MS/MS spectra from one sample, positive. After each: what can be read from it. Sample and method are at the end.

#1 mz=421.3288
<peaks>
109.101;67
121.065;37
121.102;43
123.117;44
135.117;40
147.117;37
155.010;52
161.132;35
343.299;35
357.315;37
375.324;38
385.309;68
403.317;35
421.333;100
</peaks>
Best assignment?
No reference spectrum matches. Formula: undetermined. Small ions: 147.117 C11H15+, 135.117 C10H15+, 123.117 C9H15+, 121.065 C8H9O+, 109.101 C8H13+. Retention 416 s.

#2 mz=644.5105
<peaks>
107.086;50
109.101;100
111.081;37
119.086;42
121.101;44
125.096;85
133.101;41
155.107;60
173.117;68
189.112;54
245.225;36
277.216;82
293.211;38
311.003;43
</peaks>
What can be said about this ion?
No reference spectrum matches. Formula: undetermined. Small ions: 173.117 C9H17O3+, 155.107 C9H15O2+, 125.096 C8H13O+, 109.101 C8H13+, 107.086 C8H11+. Retention 416 s.

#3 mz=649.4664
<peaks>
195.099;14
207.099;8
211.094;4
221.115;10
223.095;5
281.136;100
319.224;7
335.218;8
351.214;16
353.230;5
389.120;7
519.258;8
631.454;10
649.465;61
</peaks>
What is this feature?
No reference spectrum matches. Formula: undetermined. Retention 416 s.

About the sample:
Organisms in the study include: Homo sapiens, Felis catus
Acquired on: qExactive
Method: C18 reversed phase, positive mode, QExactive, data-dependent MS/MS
Extract: 70% methanol swab extract
Data set: Fermentation Festival Samples GNPS
